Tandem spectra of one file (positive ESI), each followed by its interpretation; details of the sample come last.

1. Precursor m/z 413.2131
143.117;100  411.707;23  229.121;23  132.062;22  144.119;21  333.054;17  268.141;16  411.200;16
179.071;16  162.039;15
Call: No formula scored well. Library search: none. RT 2.7 min.

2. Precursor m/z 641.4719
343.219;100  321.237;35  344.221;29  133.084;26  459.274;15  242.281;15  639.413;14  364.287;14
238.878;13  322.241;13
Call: No formula scored well. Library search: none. RT 6.5 min.

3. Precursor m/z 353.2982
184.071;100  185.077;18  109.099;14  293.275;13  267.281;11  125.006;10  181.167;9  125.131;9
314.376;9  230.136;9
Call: Precursor loses C2H4O2 to 293.275. No formula scored well. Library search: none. RT 8.3 min.

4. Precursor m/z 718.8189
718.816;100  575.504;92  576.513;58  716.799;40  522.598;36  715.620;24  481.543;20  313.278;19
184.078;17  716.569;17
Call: No formula scored well. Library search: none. RT 12.2 min.

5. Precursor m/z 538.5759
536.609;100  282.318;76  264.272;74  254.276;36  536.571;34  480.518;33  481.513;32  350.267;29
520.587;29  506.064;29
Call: No formula scored well. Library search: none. RT 9.7 min.

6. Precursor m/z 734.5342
184.073;100  575.507;22  594.517;21  593.511;20 [C37H69O5+]  337.274;19 [C21H37O3+]  480.513;14 [C32H66NO+]  263.233;14  576.516;14 [C33H70NO6+]
393.248;12  495.579;11
Call: Tentative composition C39H77NO9P+. (p = 0.57). RT 9.4 min.

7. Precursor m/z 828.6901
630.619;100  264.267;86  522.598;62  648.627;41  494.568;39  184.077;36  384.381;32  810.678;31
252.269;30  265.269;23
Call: Precursor loses H2O to 810.678, C6H12O6 to 648.627. No formula scored well. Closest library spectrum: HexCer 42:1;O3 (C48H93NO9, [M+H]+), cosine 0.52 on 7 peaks; too weak to name it. RT 12.8 min.

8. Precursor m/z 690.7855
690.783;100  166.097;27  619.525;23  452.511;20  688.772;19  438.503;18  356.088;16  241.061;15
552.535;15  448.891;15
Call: Tentative composition C48H100N+. Much of the strong signal is not assigned to this ion. RT 10.7 min.

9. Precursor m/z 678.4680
184.072;100  423.341;19  535.464;16  185.073;13  311.253;11  678.472;10 [C35H69NO9P+ (precursor)]  365.346;10  293.130;10 [C16H22O3P+]
183.237;10  312.252;10 [C18H34NO3+]
Call: Tentative composition C35H69NO9P+. A better scan would help confirm this. (p = 0.65). RT 8.2 min.

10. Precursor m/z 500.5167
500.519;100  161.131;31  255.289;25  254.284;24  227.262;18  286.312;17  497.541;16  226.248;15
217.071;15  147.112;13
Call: Fragments with one fitting formula: 147.112 C6H15N2O2+. No formula scored well. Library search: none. RT 12.4 min.

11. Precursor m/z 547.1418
225.086;100 [C10H13N2O4+]  127.052;65 [C3H12O3P+]  207.075;44 [C10H11N2O3+]  152.053;31  129.111;18  127.090;17  321.675;16  143.082;15 [C6H11N2O2+]
161.059;15  133.142;15
Call: Tentative composition C20H28N4O12P+. A better scan would help confirm this. (p = 0.70). RT 2.6 min.
Candidates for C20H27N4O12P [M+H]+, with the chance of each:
- Cc1cn(C2CC(O)C(COP(=O)(O)OC3CC(n4cc(C)c(=O)[nH]c4=O)OC3CO)O2)c(=O)[nH]c1=O (0.24)
- Cc1cn(C2CC(O)C(COP(=O)(O)OCC3OC(n4cc(C)c(=O)[nH]c4=O)CC3O)O2)c(=O)[nH]c1=O (0.07)
- not listed (0.69)

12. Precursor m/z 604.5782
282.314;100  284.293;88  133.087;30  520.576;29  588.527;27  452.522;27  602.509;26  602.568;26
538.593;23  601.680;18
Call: Tentative composition C38H79KNO+. This ion alone may not settle the call. RT 11.3 min.

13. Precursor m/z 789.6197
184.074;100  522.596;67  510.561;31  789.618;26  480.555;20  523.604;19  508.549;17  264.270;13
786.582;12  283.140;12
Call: Tentative composition C44H87NO8P+. The selected precursor is its M+1 isotope peak. (p = 0.69). RT 12.6 min.

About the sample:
Source given for the study: Pseudomonas aeruginosa group
Mass spectrometer: maXis
Sample: setting: pH 8; material: sputum culture in artificial CF medium
Dataset: WinCF pH Experiments
Tags: cystic fibrosis
MassIVE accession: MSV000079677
